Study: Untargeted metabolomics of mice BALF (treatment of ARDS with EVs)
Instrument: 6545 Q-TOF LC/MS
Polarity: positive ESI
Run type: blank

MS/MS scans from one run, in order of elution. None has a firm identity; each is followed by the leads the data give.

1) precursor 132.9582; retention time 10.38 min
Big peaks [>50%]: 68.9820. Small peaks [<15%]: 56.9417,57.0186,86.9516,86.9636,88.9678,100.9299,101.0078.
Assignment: Reads as inorganic or metal-containing ion. (p = 0.80)

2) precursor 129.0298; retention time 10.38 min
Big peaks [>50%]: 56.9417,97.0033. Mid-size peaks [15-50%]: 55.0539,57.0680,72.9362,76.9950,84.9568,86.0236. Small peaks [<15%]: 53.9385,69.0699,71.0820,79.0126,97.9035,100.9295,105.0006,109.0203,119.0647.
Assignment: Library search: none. Formula: undetermined. Losses from the precursor: CH4O to 97.0033, HNCO to 86.0236. By mass alone: 86.0236 C3H4NO2+.

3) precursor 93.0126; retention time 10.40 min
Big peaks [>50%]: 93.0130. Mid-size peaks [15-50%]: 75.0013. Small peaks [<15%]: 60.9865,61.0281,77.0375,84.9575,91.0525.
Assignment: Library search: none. Formula: undetermined. Losses from the precursor: H2O to 75.0013, CH4O to 60.9865.

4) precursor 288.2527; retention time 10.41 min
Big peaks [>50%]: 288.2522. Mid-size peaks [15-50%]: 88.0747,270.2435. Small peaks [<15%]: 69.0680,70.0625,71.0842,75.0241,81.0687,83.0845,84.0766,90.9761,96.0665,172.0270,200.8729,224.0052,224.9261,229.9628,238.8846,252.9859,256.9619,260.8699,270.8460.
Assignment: Best ion formula, uncertain: C16H34NO3+.

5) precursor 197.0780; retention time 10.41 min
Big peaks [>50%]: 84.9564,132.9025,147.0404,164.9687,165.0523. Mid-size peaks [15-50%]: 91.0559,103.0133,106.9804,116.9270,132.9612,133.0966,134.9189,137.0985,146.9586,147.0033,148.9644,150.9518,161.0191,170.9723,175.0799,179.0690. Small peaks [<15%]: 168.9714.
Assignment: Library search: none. Formula: undetermined. Losses from the precursor: CH4O to 165.0523. By mass alone: 133.0966 C5H13N2O2+.

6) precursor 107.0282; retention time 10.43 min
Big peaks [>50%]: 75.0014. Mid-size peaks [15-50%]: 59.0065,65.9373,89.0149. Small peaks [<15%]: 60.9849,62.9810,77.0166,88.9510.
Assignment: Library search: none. Formula: undetermined. Losses from the precursor: CH2O to 77.0166, CH4O to 75.0014, C2H6O to 60.9849.

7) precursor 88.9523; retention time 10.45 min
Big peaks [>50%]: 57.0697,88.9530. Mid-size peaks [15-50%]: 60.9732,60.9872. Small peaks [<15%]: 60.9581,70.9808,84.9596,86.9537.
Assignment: Reads as inorganic or metal-containing ion. (p = 0.80)

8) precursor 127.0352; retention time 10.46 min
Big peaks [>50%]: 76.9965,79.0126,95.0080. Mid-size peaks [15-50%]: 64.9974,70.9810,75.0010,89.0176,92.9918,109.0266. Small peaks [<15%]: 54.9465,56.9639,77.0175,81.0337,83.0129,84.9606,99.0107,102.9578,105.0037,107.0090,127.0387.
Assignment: Likely magnesium adduct ion: MgC3H7N2O2+. (p = 0.71)

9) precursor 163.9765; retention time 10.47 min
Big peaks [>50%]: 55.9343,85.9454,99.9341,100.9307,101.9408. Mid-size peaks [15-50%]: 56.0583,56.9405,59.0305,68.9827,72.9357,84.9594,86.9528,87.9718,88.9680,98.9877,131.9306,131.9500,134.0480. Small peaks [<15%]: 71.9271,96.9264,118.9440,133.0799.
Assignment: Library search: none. Formula: undetermined. Losses from the precursor: CH4O to 131.9500.

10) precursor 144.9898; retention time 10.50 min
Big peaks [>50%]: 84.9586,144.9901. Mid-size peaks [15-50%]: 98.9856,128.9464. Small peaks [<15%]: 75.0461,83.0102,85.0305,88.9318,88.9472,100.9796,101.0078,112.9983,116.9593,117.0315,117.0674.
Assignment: Reads as inorganic or metal-containing ion. A better scan would help confirm this. (p = 0.56)

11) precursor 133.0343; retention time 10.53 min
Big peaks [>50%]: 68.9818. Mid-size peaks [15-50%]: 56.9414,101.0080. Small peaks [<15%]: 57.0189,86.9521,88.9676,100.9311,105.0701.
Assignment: Likely magnesium adduct ion: MgC3H9O4+. (p = 0.74)

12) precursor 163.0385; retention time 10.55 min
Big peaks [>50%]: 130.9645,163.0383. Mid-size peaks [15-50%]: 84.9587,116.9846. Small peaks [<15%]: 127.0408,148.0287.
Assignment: Reads as inorganic or metal-containing ion. (p = 0.80)

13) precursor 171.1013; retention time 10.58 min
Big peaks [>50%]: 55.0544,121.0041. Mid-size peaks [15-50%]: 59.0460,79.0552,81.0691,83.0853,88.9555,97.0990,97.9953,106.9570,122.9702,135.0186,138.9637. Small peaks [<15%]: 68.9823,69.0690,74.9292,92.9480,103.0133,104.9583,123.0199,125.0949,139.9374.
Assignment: Best ion formula, uncertain: C9H15O3+. Some main peaks are unassigned, so the spectrum may be mixed.

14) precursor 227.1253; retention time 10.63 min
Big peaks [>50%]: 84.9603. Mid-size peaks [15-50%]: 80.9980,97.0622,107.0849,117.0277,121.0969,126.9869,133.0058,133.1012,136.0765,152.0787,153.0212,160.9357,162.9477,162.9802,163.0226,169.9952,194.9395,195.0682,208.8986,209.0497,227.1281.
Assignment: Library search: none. Formula: undetermined. By mass alone: 121.0969 C4H13N2O2+.

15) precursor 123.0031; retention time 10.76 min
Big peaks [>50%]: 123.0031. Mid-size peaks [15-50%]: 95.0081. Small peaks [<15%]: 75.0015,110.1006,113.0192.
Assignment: Reads as inorganic or metal-containing ion. A better scan would help confirm this. (p = 0.52)

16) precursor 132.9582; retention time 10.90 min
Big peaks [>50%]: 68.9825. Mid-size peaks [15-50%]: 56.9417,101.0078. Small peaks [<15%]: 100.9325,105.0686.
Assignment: Reads as inorganic or metal-containing ion. (p = 0.80)

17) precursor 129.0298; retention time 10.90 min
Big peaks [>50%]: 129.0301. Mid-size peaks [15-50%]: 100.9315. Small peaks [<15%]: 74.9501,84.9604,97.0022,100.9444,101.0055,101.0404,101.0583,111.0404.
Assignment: Reads as inorganic or metal-containing ion. (p = 0.80)

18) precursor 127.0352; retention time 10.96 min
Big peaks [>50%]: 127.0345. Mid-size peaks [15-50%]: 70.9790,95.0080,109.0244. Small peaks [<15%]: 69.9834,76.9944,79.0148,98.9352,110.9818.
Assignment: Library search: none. Formula: undetermined. Losses from the precursor: H2O to 109.0244, CH4O to 95.0080.

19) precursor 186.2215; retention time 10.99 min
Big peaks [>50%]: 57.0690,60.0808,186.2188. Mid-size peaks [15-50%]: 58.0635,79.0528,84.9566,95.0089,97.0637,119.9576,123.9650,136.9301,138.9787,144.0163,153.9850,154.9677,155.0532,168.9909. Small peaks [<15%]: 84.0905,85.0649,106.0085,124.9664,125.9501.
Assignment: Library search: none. Formula: undetermined. By mass alone: 60.0808 C3H10N+, 57.0690 C4H9+.

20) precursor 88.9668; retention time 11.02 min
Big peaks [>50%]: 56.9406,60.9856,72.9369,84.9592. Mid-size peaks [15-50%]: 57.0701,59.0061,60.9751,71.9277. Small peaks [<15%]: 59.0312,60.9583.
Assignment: Reads as inorganic or metal-containing ion. (p = 0.80)

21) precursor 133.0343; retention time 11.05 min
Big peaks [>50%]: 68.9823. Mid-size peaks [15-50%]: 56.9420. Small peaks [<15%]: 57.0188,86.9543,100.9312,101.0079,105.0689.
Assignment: Likely magnesium adduct ion: MgC3H9O4+. (p = 0.74)

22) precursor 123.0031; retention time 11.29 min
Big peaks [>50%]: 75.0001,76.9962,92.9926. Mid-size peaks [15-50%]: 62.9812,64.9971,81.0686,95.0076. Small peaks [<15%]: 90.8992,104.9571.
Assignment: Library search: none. Formula: undetermined. Losses from the precursor: CH2O to 92.9926, CH2O2 to 76.9962, CH4S to 75.0001, C2H4O2 to 62.9812.
